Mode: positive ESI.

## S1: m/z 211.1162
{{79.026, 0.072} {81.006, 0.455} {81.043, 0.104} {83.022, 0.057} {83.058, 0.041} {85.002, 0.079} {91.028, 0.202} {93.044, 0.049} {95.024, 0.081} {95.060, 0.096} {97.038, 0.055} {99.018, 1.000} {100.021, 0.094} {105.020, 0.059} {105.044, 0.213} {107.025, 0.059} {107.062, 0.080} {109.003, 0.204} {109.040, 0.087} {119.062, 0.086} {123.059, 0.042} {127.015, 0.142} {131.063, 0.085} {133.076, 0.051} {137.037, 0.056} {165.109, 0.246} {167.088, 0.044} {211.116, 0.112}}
Small ions: 105.044 C6H5N2+. Retention time: 173 s.

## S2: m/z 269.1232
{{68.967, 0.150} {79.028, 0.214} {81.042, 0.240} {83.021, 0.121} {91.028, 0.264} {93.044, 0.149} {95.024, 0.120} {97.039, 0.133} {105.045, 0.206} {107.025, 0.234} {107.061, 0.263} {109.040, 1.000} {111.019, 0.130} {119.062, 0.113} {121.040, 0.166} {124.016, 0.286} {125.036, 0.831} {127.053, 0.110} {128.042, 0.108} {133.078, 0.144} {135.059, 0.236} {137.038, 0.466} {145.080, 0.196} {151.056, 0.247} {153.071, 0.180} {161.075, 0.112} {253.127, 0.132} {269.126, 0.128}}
Small ions: 107.061 C6H7N2+, 105.045 C6H5N2+, 97.039 C4H5N2O+. Retention time: 175 s.

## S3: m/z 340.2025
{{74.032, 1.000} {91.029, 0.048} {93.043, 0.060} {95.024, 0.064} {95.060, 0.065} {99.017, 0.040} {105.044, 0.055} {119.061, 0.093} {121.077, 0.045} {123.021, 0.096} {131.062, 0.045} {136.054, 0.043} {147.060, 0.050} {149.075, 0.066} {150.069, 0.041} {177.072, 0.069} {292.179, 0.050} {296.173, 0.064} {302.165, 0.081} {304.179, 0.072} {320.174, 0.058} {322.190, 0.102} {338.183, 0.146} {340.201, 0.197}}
Losses from the precursor: H2O to 322.190. Small ions: 105.044 C6H5N2+, 95.060 C5H7N2+, 95.024 C4H3N2O+. Retention time: 176 s.

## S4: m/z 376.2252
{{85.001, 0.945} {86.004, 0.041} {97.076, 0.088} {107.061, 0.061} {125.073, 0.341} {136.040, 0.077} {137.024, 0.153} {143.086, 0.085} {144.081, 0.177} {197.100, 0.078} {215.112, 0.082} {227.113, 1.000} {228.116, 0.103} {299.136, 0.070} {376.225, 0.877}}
Small ions: 144.081 C10H10N+, 143.086 C11H11+, 107.061 C6H7N2+, 97.076 C5H9N2+. Retention time: 176 s.

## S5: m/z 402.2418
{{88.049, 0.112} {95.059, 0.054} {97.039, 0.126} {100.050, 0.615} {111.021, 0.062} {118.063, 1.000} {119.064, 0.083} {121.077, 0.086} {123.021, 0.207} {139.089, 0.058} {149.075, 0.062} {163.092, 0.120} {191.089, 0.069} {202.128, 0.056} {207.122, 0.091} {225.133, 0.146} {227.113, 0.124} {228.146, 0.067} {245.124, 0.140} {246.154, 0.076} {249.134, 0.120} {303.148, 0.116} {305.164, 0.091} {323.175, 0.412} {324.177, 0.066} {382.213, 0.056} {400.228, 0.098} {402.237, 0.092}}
Small ions: 100.050 C3H6N3O+, 97.039 C4H5N2O+. Retention time: 176 s.

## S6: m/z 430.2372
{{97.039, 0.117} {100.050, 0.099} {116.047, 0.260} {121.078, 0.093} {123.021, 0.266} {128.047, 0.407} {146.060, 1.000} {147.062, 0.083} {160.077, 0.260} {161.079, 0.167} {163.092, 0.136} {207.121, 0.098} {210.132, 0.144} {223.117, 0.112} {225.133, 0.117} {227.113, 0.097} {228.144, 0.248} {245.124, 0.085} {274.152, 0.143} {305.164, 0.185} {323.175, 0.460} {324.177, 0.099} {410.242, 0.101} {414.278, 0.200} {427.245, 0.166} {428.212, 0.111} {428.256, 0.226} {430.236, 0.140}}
Small ions: 100.050 C3H6N3O+, 97.039 C4H5N2O+. Retention time: 180 s.

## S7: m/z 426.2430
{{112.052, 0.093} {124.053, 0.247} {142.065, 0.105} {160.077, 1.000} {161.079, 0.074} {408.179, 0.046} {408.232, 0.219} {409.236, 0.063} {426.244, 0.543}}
Losses from the precursor: H2O to 408.232. Small ions: 142.065 C10H8N+. Retention time: 181 s.

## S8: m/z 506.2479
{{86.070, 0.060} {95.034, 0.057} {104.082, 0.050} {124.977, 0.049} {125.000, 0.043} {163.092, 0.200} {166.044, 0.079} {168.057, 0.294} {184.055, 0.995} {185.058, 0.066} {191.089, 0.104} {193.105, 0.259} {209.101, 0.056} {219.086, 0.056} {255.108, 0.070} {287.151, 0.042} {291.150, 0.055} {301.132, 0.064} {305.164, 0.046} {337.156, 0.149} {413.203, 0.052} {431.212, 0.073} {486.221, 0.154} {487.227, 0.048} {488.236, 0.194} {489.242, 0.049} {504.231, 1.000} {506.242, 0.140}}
Losses from the precursor: H2O to 488.236. Small ions: 95.034 C3H3N4+. Retention time: 183 s.

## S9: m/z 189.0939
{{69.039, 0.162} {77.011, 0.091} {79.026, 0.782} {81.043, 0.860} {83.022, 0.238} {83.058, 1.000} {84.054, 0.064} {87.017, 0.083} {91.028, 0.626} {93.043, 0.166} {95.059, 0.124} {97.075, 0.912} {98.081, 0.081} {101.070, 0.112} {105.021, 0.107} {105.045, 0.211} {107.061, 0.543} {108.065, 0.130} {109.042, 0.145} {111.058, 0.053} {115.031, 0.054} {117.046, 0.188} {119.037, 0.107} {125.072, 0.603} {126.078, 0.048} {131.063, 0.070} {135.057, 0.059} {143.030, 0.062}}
No annotation. Retention time: 186 s.

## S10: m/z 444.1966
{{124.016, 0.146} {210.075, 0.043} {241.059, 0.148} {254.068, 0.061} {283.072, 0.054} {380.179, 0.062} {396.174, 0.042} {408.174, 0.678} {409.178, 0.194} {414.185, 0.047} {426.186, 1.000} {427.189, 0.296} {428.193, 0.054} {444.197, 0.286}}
Losses from the precursor: H2O to 426.186, 2 H2O to 408.174. Retention time: 187 s.

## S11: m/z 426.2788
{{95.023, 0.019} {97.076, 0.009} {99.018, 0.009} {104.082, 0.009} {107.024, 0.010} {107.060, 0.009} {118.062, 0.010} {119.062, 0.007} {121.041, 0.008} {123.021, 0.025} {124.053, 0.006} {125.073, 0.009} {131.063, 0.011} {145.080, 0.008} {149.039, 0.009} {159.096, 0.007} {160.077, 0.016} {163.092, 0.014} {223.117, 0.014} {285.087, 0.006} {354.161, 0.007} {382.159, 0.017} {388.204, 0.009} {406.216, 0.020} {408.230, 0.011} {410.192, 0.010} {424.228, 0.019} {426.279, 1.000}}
Small ions: 107.060 C6H7N2+, 104.082 C3H10N3O+, 99.018 C3H3N2O2+, 97.076 C5H9N2+, 95.023 C4H3N2O+. Retention time: 189 s.

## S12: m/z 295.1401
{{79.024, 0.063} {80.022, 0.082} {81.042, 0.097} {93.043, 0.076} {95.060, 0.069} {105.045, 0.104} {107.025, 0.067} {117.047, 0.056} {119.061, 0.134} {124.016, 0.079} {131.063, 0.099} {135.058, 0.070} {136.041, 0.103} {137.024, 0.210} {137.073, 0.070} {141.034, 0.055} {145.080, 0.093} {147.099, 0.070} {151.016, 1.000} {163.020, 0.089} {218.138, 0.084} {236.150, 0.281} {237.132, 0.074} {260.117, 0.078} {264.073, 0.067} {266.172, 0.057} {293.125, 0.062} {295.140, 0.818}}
Small ions: 105.045 C6H5N2+, 95.060 C5H7N2+. Retention time: 191 s.

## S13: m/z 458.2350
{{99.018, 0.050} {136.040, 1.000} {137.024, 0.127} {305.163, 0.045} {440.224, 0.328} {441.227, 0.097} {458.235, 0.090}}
Losses from the precursor: H2O to 440.224. Small ions: 99.018 C3H3N2O2+. Retention time: 192 s.

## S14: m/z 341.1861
{{91.027, 0.115} {93.043, 0.106} {95.023, 0.144}(C4H3N2O+) {99.018, 0.226}(C3H3N2O2+) {105.044, 0.106}(C6H5N2+) {107.024, 0.069}(C5H3N2O+) {107.061, 0.072}(C6H7N2+) {117.046, 0.107} {119.061, 0.086}(C7H7N2+) {121.041, 0.076} {121.078, 0.174} {123.021, 0.808} {129.047, 0.108} {131.063, 0.141} {133.042, 0.070} {141.033, 1.000} {142.037, 0.078} {143.064, 0.091} {145.043, 0.077} {145.079, 0.111} {149.075, 0.094} {163.092, 0.080} {225.133, 0.154} {287.153, 0.110}(C20H19N2+) {305.164, 0.111}(C20H21N2O+) {321.160, 0.202} {323.174, 0.156}(C20H23N2O2+) {341.187, 0.137}(C20H25N2O3+ (precursor))}
Best ion formula, uncertain: C20H25N2O3+. Retention time: 193 s.

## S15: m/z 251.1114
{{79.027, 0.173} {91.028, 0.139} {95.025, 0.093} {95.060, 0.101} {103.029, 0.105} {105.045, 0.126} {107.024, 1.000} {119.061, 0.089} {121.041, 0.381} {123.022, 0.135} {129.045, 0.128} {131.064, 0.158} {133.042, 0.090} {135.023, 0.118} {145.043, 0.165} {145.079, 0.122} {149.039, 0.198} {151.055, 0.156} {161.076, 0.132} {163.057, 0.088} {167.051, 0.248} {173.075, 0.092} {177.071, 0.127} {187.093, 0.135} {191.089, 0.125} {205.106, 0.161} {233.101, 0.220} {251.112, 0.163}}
Losses from the precursor: H2O to 233.101, CH2O2 to 205.106, C2H4O2 to 191.089. Small ions: 95.060 C5H7N2+, 91.028 C5H3N2+. Retention time: 194 s.

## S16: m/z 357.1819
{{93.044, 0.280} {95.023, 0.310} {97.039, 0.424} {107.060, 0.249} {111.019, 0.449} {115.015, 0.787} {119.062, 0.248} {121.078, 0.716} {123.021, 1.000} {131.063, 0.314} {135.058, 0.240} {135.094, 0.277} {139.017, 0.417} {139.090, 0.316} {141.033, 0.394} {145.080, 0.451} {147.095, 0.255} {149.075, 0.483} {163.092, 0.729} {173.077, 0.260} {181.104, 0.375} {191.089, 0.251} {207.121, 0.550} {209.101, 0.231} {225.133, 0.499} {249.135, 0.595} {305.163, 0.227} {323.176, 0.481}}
Small ions: 107.060 C6H7N2+, 97.039 C4H5N2O+. Retention time: 194 s.

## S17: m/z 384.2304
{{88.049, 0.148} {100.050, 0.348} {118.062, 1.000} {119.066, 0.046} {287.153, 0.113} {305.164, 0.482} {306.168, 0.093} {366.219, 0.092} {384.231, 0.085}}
Small ions: 100.050 C3H6N3O+. Formula candidates: C22H30N3O3+, score 0.20. Retention time: 198 s.

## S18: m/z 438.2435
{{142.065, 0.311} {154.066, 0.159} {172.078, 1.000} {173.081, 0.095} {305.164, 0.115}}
Small ions: 154.066 C11H8N+, 142.065 C10H8N+. Retention time: 203 s.

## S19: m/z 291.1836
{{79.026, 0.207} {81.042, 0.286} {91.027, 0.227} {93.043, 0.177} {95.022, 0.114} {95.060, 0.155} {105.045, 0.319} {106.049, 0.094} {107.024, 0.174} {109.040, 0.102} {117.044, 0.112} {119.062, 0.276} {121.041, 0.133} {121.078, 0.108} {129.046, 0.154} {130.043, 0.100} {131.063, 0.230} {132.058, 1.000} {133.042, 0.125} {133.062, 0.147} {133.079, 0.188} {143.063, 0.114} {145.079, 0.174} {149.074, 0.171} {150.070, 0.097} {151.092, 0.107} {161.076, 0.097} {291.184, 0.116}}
Small ions: 117.044 C7H5N2+, 105.045 C6H5N2+, 95.060 C5H7N2+. Retention time: 206 s.

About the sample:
Organism: Cantharellus californicus
Mass spectrometer: impact HD
Material: mushroom fruiting body tissue
Setting: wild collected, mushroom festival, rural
Extract: methanol
Dataset: Mount Pisgah Mushrooms 2019 Samples
MassIVE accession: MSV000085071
